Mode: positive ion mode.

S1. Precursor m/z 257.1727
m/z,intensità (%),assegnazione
57.070,4.4,C4H9+
67.055,6.9,C5H7+
69.070,4.5,C5H9+
71.086,10.6,C5H11+
79.055,5.3,C6H7+
81.070,60.2,C6H9+
95.086,58.5,C7H11+
97.065,87.9,C6H9O+
99.081,9.9,C6H11O+
109.101,5.4,C8H13+
123.081,100.0,
141.091,93.8,C8H13O2+
183.117,3.8,
240.097,4.4,
Result: C14H25O4+; most likely C14H24O4 as [M+H]+. No structure assigned. Eluted at 4.7 min.

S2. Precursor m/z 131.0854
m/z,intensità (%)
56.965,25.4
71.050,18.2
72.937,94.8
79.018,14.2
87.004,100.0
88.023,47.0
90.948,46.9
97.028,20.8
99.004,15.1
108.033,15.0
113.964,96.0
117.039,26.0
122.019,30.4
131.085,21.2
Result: No annotation. Eluted at 1.2 min.

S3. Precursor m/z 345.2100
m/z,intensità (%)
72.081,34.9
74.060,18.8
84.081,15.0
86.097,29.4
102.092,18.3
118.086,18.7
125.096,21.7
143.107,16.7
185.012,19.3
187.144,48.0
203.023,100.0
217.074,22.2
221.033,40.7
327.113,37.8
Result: By mass alone: 118.086 C5H12NO2+, 102.092 C5H12NO+, 86.097 C5H12N+, 84.081 C5H10N+, 74.060 C3H8NO+, 72.081 C4H10N+. Eluted at 0.9 min.

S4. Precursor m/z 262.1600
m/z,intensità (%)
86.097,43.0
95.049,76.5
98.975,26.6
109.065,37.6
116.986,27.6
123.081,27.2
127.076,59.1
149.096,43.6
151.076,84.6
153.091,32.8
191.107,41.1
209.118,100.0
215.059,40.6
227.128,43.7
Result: By mass alone: 127.076 C7H11O2+, 86.097 C5H12N+. Eluted at 1.3 min.

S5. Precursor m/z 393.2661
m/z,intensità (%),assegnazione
81.070,46.6,C6H9+
95.086,48.1,C7H11+
99.044,46.3,C5H7O2+
107.086,52.9,C8H11+
109.101,39.5,C8H13+
121.101,39.7,
123.081,47.6,
125.096,72.5,
127.112,33.5,C8H15O+
147.117,32.3,C11H15+
149.023,43.4,C8H5O3+
163.112,37.2,C11H15O+
293.210,36.9,C18H29O3+
393.263,100.0,precursor
Result: Best ion formula, uncertain: C23H37O5+. Eluted at 4.7 min.

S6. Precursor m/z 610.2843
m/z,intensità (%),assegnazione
69.034,8.4,C4H5O+
87.044,8.2,C4H7O2+
97.029,13.6,C5H5O2+
107.049,10.9,C7H7O+
115.039,18.9,C5H7O3+
133.050,14.1,C5H9O4+
211.076,30.6,C14H11O2+
225.091,7.3,C15H13O2+
235.076,7.4,C16H11O2+
281.154,100.0,C19H21O2+
299.164,10.5,C19H23O3+
305.153,20.7,C21H21O2+
323.164,8.4,C21H23O3+
347.165,17.3,
Result: Tentatively Aceroside III, OCC1(O)COC(OCC2OC(OC3CCCCc4ccc(O)c(c4)Oc4ccc(cc4)CC3)C(O)C(O)C2O)C1O or a related isomer (C30H40O12, [M+NH4]+). Eluted at 3.3 min.
Possible structures for C30H40O12 [M+NH4]+ (probability): 34% Aceroside III, OCC1(O)COC(OCC2OC(OC3CCCCc4ccc(O)c(c4)Oc4ccc(cc4)CC3)C(O)C(O)C2O)C1O; 13% OCC1(O)COC(OCC2OC(OC3CCCCc4ccc(O)c(c4)Oc4cccc(c4)CC3)C(O)C(O)C2O)C1O; 53% something else

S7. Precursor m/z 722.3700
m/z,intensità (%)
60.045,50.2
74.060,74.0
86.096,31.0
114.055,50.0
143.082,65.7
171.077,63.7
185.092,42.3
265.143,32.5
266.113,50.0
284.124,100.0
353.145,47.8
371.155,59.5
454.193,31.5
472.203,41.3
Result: By mass alone: 171.077 C7H11N2O3+, 143.082 C6H11N2O2+, 114.055 C5H8NO2+, 86.096 C5H12N+, 74.060 C3H8NO+, 60.045 C2H6NO+. Eluted at 2.1 min.

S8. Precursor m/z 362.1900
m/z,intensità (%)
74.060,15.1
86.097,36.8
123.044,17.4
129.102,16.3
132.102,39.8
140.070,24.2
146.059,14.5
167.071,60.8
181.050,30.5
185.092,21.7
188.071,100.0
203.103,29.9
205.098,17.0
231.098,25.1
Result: By mass alone: 86.097 C5H12N+, 74.060 C3H8NO+. Eluted at 1.2 min.

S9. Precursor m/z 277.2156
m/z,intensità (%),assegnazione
57.070,40.6,C4H9+
67.055,40.2,C5H7+
81.070,77.8,C6H9+
93.070,74.5,C7H9+
95.086,68.7,C7H11+
107.086,53.9,C8H11+
119.086,38.2,C9H11+
121.101,55.2,
133.101,47.9,
135.117,39.9,C10H15+
149.024,79.0,
149.133,37.4,C11H17+
259.206,35.4,C18H27O+
277.216,100.0,precursor
Result: Composition C18H29O2+; not identified further. Likely class: Fatty Acyls. Eluted at 4.6 min.

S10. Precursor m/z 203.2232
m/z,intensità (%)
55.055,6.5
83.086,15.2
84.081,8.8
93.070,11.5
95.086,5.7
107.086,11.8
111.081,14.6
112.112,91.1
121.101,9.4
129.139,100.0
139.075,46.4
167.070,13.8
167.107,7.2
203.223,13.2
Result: Tentatively Spermine, NCCCNCCCCNCCCN (C10H26N4, [M+H]+). Eluted at 1.7 min.

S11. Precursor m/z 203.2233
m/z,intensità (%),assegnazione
58.066,3.8,
81.070,3.7,
84.081,7.3,C5H10N+
97.065,6.3,
109.065,5.7,
112.112,77.4,
125.060,4.2,
127.075,4.2,
129.139,100.0,C7H17N2+
137.018,4.0,
151.076,5.8,
168.036,11.6,
169.086,8.5,
203.223,11.3,precursor
Result: Likely Spermine, NCCCNCCCCNCCCN or a close isomer (C10H26N4, [M+H]+). Likely class: Organonitrogen compounds. Eluted at 1.3 min.
Possible structures for C10H26N4 [M+H]+ (probability): 44% Spermine, NCCCNCCCCNCCCN; 56% something else

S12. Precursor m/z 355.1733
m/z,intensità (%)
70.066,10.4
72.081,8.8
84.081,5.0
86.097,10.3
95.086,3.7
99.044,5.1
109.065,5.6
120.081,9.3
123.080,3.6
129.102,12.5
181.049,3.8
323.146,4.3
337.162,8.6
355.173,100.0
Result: Losses from the precursor: H2O to 337.162, CH4O to 323.146. By mass alone: 120.081 C8H10N+, 95.086 C7H11+, 86.097 C5H12N+, 84.081 C5H10N+, 72.081 C4H10N+, 70.066 C4H8N+. Eluted at 2.0 min.

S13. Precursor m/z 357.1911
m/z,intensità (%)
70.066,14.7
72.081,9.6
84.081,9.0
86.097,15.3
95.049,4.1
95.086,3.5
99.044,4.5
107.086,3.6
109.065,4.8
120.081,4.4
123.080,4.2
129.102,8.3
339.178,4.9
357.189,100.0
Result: By mass alone: 120.081 C8H10N+, 107.086 C8H11+, 95.086 C7H11+, 86.097 C5H12N+, 84.081 C5H10N+, 72.081 C4H10N+, 70.066 C4H8N+. Ranked ion formulas (unconfirmed): C19H25N4O3+ 0.10. Eluted at 1.9 min.

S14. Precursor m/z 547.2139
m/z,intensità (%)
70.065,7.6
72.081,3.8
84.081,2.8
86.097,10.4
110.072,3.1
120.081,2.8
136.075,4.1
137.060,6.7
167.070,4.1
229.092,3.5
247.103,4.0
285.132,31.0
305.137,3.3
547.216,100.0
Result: By mass alone: 120.081 C8H10N+, 86.097 C5H12N+, 84.081 C5H10N+, 72.081 C4H10N+, 70.065 C4H8N+. Eluted at 2.6 min.

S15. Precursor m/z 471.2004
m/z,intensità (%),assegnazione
107.049,12.0,C7H7O+
133.065,14.5,C9H9O+
137.060,18.2,C8H9O2+
147.080,7.0,C10H11O+
151.076,7.1,C9H11O2+
161.060,13.9,C10H9O2+
162.068,16.4,C10H10O2+•
185.096,8.8,C13H13O+
229.087,7.6,C14H13O3+
235.076,10.4,C16H11O2+
273.101,6.6,
277.122,8.6,C19H17O2+
291.111,6.8,
309.148,100.0,C20H21O3+
Result: Best ion formula, uncertain: C26H31O8+. Eluted at 3.6 min.

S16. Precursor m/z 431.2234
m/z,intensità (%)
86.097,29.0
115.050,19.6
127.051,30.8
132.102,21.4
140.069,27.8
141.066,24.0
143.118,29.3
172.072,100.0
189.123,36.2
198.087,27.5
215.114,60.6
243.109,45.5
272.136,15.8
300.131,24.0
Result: By mass alone: 141.066 C6H9N2O2+, 127.051 C5H7N2O2+, 115.050 C4H7N2O2+, 86.097 C5H12N+. Eluted at 1.1 min.

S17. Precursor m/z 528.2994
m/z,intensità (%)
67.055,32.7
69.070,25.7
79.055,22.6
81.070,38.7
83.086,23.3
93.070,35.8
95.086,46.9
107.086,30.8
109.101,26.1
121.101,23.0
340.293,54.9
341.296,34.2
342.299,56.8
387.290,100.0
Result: By mass alone: 109.101 C8H13+, 107.086 C8H11+, 95.086 C7H11+, 93.070 C7H9+, 83.086 C6H11+, 81.070 C6H9+, 79.055 C6H7+, 69.070 C5H9+, 67.055 C5H7+. Eluted at 5.1 min.

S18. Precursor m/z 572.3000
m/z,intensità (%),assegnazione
67.055,28.8,C5H7+
79.055,23.3,C6H7+
81.070,33.6,C6H9+
91.054,25.3,C7H7+
93.070,33.0,C7H9+
95.086,31.1,C7H11+
105.070,18.9,C8H9+
107.086,24.7,C8H11+
109.101,21.0,C8H13+
119.086,23.3,C9H11+
121.101,16.1,
125.096,17.2,
133.101,18.5,
387.290,100.0,C25H39O3+
Result: A weak lead: LPS 22:5, C28H46NO9P, [M+H]+. Eluted at 5.1 min.

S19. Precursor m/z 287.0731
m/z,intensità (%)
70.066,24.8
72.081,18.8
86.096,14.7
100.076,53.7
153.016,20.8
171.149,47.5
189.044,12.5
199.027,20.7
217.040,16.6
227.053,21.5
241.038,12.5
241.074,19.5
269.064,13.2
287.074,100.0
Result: Losses from the precursor: H2O to 269.064, C2H4O2 to 227.053. By mass alone: 86.096 C5H12N+, 72.081 C4H10N+, 70.066 C4H8N+. Eluted at 0.7 min.

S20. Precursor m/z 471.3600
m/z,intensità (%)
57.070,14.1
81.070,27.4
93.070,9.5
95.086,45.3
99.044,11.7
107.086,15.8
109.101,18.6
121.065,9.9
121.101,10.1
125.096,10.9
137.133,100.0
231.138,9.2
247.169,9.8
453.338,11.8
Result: By mass alone: 137.133 C10H17+, 109.101 C8H13+, 107.086 C8H11+, 95.086 C7H11+, 93.070 C7H9+, 81.070 C6H9+, 57.070 C4H9+. Ranked ion formulas (unconfirmed): C27H52O4P+ 0.35. Eluted at 4.3 min.

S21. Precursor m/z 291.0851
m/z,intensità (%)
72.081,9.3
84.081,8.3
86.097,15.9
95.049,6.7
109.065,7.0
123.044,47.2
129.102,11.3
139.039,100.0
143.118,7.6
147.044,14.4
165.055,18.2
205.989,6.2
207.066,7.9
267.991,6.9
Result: By mass alone: 95.049 C6H7O+, 86.097 C5H12N+, 84.081 C5H10N+, 72.081 C4H10N+. Eluted at 0.7 min.

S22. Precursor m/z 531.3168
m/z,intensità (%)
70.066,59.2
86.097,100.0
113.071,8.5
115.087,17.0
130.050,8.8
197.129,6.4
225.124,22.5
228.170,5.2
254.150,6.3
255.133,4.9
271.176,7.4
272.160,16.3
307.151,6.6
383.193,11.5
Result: By mass alone: 130.050 C5H8NO3+, 115.087 C5H11N2O+, 113.071 C5H9N2O+, 86.097 C5H12N+, 70.066 C4H8N+. Eluted at 2.7 min.

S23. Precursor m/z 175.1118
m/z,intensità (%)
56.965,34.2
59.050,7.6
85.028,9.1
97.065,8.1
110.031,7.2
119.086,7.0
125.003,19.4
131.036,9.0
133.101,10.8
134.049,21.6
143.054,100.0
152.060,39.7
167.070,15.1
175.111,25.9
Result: Best ion formula, uncertain: C12H15O+. Some main peaks are unassigned, so the spectrum may be mixed. Eluted at 1.7 min.

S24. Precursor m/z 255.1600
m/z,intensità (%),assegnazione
85.065,8.7,C5H9O+
95.049,8.5,C6H7O+
95.086,6.5,C7H11+
97.065,6.4,C6H9O+
99.044,19.3,C5H7O2+
101.060,6.2,C5H9O2+
111.081,100.0,C7H11O+
123.080,6.1,
125.096,24.0,
127.075,9.7,C7H11O2+
141.091,8.7,C8H13O2+
163.112,7.3,C11H15O+
181.122,8.2,C11H17O2+
221.154,10.0,
Result: Best ion formula, uncertain: C14H23O4+. A better scan would help confirm this. Eluted at 2.2 min.

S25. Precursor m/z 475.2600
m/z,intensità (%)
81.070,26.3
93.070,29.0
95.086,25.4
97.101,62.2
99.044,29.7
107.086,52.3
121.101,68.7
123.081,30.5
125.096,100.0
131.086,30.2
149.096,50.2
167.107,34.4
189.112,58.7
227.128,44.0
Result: By mass alone: 149.096 C10H13O+, 131.086 C10H11+, 107.086 C8H11+, 99.044 C5H7O2+, 97.101 C7H13+, 95.086 C7H11+, 93.070 C7H9+, 81.070 C6H9+. Ranked ion formulas (unconfirmed): C27H40O5P+ 0.50; C29H35N2O4+ 0.35. Eluted at 3.6 min.

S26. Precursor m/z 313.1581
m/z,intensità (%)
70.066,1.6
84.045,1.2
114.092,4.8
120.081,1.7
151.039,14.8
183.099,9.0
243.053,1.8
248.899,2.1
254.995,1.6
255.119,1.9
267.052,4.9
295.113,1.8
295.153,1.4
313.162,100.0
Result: By mass alone: 120.081 C8H10N+, 114.092 C6H12NO+, 84.045 C4H6NO+, 70.066 C4H8N+. Eluted at 1.1 min.

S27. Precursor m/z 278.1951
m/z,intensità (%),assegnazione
99.044,48.3,C5H7O2+
107.086,25.0,C8H11+
109.065,25.9,C7H9O+
123.044,33.8,C7H7O2+
135.044,30.3,C8H7O2+
149.023,68.5,
149.096,47.8,C10H13O+
155.070,38.3,
183.102,31.3,C10H15O3+
207.102,35.1,
207.138,100.0,C13H19O2+
225.113,36.9,
225.148,49.0,C13H21O3+
243.121,39.4,
Result: Best ion formula, uncertain: C13H28NO5+. Eluted at 1.4 min.

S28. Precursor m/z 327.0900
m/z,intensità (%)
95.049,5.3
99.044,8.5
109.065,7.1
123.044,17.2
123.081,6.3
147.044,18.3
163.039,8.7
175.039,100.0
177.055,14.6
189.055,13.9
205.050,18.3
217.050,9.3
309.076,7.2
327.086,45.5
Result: Ranked ion formulas (unconfirmed): C15H19O6S+ 0.82. Top candidate: [M+H]+ of C15H18O6S. Assuming C15H19O6S+: peaks explained: 217.050 C12H9O4+, 205.050 C11H9O4+, 189.055 C11H9O3+, 177.055 C10H9O3+, 175.039 C10H7O3+, 163.039 C9H7O3+, 147.044 C9H7O2+, 123.044 C7H7O2+, 109.065 C7H9O+, 99.044 C5H7O2+, 95.049 C6H7O+. Eluted at 2.3 min.

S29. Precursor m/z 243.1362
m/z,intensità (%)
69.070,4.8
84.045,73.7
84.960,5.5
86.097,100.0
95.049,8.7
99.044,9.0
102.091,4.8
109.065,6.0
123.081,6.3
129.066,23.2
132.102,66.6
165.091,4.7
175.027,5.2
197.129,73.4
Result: By mass alone: 86.097 C5H12N+. Eluted at 0.7 min.

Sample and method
Organism or sample type: Homo sapiens
Instrument: Q Exactive
Clinical group: healthy
Method: C18 positive ESI, Q Exactive
Extract: ethanol-water (9:1)
Material: vagina
Title: Amerindians UrbanizationGradient
Keywords: feces, urine, skin, urban
